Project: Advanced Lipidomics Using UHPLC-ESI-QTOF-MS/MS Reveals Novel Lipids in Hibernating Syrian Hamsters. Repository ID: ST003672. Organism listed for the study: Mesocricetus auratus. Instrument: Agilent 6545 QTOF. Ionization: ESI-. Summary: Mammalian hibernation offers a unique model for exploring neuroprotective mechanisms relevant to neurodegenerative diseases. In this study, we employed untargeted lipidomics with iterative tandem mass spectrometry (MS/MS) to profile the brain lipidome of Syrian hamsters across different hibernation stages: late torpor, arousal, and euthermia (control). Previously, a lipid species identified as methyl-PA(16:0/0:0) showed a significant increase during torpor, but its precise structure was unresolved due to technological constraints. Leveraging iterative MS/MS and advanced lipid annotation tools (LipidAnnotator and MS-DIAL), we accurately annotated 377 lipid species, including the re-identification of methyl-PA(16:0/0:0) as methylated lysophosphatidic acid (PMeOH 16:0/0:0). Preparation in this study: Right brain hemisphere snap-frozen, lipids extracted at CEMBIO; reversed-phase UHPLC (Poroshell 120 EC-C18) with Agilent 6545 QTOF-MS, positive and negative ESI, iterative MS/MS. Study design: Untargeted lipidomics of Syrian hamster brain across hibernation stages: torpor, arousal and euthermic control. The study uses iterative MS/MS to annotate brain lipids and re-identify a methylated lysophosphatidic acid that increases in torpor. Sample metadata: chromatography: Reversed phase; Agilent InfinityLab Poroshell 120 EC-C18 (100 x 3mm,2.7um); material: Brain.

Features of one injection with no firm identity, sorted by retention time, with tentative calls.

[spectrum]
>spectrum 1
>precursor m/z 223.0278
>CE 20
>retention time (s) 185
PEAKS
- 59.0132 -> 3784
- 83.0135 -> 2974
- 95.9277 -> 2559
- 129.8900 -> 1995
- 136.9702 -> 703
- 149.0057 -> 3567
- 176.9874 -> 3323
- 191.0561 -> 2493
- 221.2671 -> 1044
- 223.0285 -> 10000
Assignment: Precursor loses C2H6O to 176.9874. Small ions: 59.0132 C2H3O2-. Candidate ion formulas, none certain: C8H7N4O2S- (score 0.12, explains 71%). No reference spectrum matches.

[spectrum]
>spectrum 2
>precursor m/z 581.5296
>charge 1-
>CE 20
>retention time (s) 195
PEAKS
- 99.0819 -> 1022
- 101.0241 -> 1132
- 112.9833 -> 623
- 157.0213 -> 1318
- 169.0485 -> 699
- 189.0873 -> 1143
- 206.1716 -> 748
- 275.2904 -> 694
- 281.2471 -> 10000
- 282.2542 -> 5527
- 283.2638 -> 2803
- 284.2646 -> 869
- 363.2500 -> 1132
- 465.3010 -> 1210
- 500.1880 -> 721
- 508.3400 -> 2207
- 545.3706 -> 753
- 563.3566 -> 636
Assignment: Tentative composition C36H70NO4-. What was isolated is the M+1 isotope of that ion.

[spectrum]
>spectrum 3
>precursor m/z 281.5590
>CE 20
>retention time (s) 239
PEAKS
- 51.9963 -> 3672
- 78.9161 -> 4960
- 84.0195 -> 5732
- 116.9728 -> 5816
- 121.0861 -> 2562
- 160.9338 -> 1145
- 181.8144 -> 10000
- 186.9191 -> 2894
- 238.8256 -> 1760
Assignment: Likely inorganic or metal-containing ion.

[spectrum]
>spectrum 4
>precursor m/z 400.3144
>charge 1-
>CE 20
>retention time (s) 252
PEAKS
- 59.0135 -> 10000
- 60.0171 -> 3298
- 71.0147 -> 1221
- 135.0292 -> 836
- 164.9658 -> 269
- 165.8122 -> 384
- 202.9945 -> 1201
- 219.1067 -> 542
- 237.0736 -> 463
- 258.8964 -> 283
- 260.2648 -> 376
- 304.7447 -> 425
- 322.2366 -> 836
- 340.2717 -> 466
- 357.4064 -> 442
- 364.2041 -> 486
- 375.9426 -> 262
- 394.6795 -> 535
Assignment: Small ions: 71.0147 C3H3O2-, 59.0135 C2H3O2-. No confident formula. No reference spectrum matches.

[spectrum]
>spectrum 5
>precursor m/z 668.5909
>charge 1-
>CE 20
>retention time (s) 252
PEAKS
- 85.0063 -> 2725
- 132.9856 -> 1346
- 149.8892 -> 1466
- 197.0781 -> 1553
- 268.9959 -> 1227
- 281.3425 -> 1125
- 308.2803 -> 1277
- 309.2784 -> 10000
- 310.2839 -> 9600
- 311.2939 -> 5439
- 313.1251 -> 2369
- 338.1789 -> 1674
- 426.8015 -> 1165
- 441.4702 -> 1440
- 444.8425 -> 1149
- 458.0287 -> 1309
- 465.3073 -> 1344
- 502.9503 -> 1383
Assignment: Tentative composition C41H79O6-. What was isolated is the M+1 isotope of that ion.

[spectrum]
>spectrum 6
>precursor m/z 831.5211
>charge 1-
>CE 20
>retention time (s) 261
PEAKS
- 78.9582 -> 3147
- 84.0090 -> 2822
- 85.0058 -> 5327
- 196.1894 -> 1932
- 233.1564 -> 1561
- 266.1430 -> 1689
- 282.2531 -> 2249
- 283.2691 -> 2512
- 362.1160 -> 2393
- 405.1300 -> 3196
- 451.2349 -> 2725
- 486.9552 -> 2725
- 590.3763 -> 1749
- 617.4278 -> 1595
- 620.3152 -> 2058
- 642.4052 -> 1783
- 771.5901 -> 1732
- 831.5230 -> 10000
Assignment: Small ions: 84.0090 C3H2NO2-. No confident formula. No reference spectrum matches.

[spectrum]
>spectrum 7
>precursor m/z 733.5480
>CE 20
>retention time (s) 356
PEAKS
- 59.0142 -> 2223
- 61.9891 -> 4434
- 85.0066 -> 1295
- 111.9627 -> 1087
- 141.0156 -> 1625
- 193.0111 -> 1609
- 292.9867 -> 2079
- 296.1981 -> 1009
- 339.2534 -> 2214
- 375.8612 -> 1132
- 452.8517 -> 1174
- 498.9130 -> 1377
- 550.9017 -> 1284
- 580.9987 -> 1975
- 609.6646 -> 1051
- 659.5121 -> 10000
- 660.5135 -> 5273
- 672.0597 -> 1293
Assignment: Small ions: 59.0142 C2H3O2-. Candidate ion formulas, none certain: C39H78N2O8P- (score 0.09, explains 61%). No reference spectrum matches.

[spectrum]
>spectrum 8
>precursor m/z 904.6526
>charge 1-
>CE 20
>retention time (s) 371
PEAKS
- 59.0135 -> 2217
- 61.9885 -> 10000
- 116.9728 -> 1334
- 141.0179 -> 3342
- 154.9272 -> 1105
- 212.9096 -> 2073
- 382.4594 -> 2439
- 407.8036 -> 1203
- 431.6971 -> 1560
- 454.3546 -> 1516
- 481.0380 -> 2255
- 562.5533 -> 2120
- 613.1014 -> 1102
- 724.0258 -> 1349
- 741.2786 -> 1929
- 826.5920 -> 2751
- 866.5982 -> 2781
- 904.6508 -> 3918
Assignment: Small ions: 59.0135 C2H3O2-. No confident formula. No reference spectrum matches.

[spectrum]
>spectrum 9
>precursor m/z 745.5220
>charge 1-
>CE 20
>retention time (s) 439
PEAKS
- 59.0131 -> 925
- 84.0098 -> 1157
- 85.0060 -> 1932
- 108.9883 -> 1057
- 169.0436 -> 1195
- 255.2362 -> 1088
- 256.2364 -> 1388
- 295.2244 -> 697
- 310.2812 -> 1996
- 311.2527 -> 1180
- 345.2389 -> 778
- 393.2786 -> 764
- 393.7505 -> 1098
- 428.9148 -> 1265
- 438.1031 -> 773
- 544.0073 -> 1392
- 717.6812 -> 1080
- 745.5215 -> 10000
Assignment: Small ions: 84.0098 C3H2NO2-, 59.0131 C2H3O2-. No confident formula. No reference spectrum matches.

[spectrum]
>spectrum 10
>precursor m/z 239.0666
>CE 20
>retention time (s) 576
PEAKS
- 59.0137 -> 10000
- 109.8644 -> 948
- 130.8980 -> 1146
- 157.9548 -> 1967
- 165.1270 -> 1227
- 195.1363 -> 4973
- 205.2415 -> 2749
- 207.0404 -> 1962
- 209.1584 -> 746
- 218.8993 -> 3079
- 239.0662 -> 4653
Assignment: Precursor loses CH4O to 207.0404. Small ions: 59.0137 C2H3O2-. No confident formula. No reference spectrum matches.

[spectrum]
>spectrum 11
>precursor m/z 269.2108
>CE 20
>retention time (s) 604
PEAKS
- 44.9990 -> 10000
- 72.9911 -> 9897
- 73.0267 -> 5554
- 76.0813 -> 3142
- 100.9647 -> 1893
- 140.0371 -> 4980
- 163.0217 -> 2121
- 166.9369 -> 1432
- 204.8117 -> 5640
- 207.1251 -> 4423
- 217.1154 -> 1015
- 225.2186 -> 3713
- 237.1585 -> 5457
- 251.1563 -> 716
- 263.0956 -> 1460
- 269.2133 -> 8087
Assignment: Precursor loses CO2 to 225.2186. Small ions: 72.9911 C2HO3-. No confident formula. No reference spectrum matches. The spectrum may be mixed.

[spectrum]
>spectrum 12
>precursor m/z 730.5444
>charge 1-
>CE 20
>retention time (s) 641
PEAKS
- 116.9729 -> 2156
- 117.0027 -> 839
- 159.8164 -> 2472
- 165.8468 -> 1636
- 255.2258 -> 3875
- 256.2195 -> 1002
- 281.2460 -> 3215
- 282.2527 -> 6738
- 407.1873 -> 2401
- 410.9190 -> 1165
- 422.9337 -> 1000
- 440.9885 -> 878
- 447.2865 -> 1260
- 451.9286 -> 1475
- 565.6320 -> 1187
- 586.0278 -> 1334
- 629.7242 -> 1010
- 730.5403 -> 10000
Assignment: Candidate ion formulas, none certain: C40H77NO8P- (score 0.40, explains 49%). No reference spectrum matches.

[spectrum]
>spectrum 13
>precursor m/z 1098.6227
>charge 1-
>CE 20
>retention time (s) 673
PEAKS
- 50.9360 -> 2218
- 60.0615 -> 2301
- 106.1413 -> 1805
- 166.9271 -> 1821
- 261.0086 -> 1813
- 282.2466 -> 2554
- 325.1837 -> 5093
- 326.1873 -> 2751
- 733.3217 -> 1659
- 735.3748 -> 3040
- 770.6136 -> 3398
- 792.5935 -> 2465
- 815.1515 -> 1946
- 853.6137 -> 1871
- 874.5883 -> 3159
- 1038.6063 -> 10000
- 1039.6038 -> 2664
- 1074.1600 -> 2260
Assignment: Precursor loses C2H4O2 to 1038.6063. No confident formula. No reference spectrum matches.

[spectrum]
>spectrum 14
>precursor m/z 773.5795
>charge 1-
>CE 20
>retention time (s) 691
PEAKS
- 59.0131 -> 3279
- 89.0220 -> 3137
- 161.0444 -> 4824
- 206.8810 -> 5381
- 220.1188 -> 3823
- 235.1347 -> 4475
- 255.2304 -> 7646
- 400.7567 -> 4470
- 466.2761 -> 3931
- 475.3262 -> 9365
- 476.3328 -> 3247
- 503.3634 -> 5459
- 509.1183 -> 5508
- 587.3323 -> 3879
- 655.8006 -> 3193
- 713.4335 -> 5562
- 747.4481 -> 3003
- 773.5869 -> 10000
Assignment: Small ions: 59.0131 C2H3O2-. No confident formula. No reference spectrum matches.

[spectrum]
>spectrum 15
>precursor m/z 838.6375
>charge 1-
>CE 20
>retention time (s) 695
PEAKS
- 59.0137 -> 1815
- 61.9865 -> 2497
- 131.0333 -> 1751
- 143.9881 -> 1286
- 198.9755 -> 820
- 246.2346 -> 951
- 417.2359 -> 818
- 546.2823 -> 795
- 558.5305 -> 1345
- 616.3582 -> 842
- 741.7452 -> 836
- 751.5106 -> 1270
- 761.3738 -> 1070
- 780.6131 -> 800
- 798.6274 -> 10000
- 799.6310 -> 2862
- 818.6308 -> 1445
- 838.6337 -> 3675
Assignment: Precursor loses HF to 818.6308. Small ions: 59.0137 C2H3O2-. No confident formula. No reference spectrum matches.

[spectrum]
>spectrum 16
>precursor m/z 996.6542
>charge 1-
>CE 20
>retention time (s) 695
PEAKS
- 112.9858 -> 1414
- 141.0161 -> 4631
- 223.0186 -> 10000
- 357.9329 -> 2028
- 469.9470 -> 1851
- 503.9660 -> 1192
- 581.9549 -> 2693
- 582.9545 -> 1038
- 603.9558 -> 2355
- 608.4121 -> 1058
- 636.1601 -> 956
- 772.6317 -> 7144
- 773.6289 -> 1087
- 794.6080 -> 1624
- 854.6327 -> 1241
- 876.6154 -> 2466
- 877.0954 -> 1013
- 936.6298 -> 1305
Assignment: No confident formula. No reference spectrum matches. The spectrum may be mixed.

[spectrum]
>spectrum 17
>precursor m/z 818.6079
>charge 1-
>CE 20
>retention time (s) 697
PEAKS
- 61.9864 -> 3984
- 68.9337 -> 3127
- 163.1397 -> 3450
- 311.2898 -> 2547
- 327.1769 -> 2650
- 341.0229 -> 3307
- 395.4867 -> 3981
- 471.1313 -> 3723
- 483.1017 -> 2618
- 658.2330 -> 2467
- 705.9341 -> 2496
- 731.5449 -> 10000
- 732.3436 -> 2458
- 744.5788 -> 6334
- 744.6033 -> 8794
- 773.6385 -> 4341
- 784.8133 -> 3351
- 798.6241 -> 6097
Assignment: Precursor loses C2H2O3 to 744.6033. No confident formula. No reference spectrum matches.

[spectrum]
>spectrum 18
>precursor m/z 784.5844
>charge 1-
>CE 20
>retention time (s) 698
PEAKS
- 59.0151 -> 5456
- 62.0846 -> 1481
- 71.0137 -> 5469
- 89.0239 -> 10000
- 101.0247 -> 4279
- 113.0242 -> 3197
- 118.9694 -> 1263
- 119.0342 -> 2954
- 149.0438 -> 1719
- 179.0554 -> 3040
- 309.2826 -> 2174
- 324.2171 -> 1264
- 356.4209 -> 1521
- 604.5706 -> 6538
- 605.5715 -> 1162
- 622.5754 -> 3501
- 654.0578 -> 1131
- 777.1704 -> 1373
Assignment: Small ions: 89.0239 C3H5O3-, 71.0137 C3H3O2-, 59.0151 C2H3O2-. Often a marker: 89.0239 (lactate); isomers are possible. No confident formula. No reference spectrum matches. The spectrum may be mixed.

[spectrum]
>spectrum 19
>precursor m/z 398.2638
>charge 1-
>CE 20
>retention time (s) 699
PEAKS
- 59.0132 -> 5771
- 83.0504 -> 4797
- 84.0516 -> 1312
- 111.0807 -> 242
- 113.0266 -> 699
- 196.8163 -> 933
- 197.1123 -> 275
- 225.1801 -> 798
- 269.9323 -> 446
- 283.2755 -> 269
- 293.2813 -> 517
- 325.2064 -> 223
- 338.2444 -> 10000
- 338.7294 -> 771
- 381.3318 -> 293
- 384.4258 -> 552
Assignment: Precursor loses C2H4O2 to 338.2444. Small ions: 59.0132 C2H3O2-. Candidate ion formulas, none certain: C20H36N3O5- (score 0.12, explains 63%). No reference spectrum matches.

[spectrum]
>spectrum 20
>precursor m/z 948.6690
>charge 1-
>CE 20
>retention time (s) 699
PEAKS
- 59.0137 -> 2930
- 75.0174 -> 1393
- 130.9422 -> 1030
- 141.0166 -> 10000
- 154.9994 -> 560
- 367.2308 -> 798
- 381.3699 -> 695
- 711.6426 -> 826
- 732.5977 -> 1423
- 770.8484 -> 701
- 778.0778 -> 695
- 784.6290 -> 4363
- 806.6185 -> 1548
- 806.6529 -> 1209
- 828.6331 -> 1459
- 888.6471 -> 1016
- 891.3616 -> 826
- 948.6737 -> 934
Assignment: Precursor loses C2H4O2 to 888.6471. Small ions: 59.0137 C2H3O2-. No confident formula. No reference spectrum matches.

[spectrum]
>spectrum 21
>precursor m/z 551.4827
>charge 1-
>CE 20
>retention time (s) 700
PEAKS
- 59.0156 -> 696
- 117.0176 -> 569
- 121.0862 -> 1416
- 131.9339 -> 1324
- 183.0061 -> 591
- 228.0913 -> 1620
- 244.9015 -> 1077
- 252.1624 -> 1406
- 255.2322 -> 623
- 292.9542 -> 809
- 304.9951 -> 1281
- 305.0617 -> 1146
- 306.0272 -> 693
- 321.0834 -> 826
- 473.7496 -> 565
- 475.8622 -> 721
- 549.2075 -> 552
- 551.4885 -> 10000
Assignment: Small ions: 121.0862 C5H13O3-, 59.0156 C2H3O2-. No confident formula. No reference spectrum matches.

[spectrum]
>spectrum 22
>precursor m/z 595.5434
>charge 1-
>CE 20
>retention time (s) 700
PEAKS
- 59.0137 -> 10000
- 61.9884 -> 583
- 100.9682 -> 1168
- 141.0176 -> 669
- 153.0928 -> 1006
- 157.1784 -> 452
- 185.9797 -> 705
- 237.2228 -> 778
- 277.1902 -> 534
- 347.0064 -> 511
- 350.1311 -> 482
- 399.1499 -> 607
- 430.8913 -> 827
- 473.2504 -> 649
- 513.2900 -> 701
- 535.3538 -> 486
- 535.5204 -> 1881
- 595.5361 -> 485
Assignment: Precursor loses C2H4O2 to 535.5204. Small ions: 59.0137 C2H3O2-. Candidate ion formulas, none certain: C36H71N2O4- (score 0.41, explains 50%); C41H71O2- (score 0.25, explains 34%). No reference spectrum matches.

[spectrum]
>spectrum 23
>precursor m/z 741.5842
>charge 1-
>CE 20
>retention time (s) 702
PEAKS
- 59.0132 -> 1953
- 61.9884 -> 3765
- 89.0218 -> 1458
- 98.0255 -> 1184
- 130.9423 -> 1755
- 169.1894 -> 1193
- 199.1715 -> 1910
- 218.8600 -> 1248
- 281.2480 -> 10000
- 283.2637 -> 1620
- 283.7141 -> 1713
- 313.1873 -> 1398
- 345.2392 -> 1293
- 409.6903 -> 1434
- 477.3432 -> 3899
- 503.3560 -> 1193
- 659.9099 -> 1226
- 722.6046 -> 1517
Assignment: Small ions: 98.0255 C4H4NO2-, 59.0132 C2H3O2-. No confident formula. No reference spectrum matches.

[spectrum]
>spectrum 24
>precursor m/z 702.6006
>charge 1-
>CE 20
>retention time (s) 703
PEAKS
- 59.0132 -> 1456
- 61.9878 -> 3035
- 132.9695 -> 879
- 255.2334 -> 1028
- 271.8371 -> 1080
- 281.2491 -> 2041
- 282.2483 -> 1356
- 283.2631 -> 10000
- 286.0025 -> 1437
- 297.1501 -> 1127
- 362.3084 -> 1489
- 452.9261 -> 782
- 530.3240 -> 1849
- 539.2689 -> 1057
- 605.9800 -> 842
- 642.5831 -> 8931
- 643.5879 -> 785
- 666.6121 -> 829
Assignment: Precursor loses C2H4O2 to 642.5831. Small ions: 59.0132 C2H3O2-. No confident formula. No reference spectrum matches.

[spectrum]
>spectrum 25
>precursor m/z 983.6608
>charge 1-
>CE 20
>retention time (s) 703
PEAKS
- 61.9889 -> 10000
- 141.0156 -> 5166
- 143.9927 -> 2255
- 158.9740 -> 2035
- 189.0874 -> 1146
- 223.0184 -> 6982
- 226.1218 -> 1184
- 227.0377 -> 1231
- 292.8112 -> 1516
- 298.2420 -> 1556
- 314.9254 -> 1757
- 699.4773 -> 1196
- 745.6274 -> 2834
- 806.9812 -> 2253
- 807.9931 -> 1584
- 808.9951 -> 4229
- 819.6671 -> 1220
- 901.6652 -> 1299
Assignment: Tentative composition C51H95F3N2O10P-. This ion alone may not settle the call. The spectrum may be mixed.
